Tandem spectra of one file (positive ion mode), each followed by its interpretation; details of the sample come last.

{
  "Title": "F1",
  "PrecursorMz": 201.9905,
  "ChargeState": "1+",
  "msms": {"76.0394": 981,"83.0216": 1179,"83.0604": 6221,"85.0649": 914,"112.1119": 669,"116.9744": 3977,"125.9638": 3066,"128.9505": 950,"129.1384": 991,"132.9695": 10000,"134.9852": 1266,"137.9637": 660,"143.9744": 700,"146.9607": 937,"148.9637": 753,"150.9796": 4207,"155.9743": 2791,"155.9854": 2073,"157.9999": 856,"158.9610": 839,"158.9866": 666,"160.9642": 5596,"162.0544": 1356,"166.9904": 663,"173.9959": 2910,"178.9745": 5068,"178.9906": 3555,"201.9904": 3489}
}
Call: Reads as iron adduct ion (FeC4H8N3O3+). Confidence 0.88. Eluted at 242 s.

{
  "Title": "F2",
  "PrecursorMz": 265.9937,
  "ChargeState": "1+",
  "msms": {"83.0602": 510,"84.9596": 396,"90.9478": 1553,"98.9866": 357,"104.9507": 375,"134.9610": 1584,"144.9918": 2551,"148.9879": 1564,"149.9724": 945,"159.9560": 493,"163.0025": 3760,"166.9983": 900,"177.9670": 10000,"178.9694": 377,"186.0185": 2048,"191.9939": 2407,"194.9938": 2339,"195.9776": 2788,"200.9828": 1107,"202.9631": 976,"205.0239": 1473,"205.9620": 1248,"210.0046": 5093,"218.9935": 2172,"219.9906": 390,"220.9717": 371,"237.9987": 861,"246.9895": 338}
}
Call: Mass differences fit C2H2O3 to 191.9939. No formula scored well. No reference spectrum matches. Eluted at 242 s.

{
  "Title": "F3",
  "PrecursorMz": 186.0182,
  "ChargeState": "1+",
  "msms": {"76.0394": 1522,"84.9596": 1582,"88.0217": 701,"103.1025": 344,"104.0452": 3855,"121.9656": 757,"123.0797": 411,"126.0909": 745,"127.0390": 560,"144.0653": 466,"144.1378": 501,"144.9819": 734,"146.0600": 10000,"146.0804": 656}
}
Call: No formula scored well. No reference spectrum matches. Eluted at 243 s.

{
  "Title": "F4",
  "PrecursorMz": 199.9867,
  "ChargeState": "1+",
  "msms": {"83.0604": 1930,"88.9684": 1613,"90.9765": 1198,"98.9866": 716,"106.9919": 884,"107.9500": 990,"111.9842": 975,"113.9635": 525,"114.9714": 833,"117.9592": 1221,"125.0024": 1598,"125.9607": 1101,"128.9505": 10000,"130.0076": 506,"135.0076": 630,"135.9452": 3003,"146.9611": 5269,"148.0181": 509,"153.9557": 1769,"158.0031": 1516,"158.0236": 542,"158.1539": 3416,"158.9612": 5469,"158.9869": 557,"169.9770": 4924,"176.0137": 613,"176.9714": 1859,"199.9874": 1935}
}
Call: Reads as iron adduct ion (FeC5H8N2O3+). Confidence 0.93. Eluted at 243 s.

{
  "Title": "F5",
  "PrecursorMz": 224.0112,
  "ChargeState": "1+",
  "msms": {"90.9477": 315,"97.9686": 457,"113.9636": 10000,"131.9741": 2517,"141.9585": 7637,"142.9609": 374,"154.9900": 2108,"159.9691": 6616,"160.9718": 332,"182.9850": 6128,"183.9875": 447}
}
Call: Reads as inorganic or metal-containing ion. Confidence 0.80. Eluted at 243 s.

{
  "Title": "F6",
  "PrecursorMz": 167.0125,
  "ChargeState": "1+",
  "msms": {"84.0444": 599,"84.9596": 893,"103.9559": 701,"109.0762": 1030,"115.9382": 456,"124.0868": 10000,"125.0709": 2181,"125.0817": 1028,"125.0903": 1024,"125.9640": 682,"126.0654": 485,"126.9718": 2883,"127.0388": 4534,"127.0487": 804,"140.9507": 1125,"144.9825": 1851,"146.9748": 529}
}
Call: Reads as iron adduct ion (FeC5H12ONa+). Confidence 0.92. Eluted at 243 s.

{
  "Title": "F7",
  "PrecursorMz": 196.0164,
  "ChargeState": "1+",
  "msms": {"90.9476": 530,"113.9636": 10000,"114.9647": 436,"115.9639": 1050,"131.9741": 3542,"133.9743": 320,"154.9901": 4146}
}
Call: Reads as inorganic or metal-containing ion. Confidence 0.80. Eluted at 243 s.

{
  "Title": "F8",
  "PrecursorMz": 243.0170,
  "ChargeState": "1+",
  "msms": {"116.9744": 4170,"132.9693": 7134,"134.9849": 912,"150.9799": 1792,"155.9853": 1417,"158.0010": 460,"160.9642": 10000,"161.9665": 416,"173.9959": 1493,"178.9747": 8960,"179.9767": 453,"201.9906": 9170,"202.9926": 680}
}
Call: Reads as inorganic or metal-containing ion. Confidence 0.80. Eluted at 244 s.

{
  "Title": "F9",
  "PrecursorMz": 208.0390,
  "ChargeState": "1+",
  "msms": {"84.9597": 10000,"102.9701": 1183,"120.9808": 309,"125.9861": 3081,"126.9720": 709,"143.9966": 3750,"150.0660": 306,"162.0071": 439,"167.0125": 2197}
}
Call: Reads as calcium adduct ion (CaC7H10N3O2+). Confidence 0.60. Eluted at 244 s.

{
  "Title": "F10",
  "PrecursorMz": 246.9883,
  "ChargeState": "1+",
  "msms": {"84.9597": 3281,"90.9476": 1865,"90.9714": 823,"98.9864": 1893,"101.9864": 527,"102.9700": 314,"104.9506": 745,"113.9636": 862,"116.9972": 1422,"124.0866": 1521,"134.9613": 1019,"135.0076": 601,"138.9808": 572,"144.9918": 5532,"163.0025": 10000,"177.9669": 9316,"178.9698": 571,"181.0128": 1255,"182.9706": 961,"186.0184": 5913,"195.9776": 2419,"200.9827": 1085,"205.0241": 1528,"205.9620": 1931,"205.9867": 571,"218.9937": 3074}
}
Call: Reads as inorganic or metal-containing ion. Confidence 0.80. Eluted at 244 s.

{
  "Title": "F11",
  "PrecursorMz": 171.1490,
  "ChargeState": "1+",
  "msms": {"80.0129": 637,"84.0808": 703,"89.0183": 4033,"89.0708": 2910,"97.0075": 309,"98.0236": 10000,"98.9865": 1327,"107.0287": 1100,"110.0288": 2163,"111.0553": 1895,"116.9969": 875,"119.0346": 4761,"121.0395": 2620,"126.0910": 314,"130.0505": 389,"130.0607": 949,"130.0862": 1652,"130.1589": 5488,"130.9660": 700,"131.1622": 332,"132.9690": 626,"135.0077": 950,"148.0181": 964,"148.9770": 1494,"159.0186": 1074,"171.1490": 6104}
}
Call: Best ion formula, uncertain: C9H19N2O+. The call may need more than this one scan. Some main peaks are unassigned, so the spectrum may be mixed. Eluted at 244 s.

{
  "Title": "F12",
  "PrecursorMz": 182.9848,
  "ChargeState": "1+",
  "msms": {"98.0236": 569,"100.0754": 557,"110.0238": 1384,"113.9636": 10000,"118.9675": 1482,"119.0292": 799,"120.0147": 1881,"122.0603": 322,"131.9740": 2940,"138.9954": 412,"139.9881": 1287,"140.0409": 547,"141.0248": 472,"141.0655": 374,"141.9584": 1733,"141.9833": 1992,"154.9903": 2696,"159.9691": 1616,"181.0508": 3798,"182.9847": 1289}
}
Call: Reads as inorganic or metal-containing ion. Confidence 0.80. Eluted at 244 s.

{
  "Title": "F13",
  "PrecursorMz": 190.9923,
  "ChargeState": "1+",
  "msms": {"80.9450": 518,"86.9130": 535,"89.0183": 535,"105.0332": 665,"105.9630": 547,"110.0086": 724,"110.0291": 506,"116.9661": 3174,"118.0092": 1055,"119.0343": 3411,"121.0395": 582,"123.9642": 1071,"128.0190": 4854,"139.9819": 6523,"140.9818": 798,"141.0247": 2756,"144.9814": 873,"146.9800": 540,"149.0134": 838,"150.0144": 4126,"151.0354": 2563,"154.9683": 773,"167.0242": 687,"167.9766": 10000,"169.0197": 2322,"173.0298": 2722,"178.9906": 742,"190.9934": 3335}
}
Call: Reads as inorganic or metal-containing ion. This scan alone may not settle the call. Confidence 0.68. Eluted at 244 s.

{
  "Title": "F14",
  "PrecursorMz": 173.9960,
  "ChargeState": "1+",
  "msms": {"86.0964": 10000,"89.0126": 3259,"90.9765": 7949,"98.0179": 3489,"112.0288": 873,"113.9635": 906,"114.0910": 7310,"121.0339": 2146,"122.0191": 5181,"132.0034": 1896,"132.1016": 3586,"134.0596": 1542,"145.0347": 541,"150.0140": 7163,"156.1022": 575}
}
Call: No formula scored well. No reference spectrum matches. Eluted at 245 s.

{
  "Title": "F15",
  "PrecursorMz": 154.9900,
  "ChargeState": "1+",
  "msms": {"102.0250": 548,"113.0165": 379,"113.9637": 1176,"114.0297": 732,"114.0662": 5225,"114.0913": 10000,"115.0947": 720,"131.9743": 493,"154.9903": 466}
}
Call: No formula scored well. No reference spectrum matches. Eluted at 247 s.

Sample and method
Instrument: Q Exactive
Sample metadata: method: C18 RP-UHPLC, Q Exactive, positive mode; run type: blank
Tags: Urine, Plasma, metabolomics
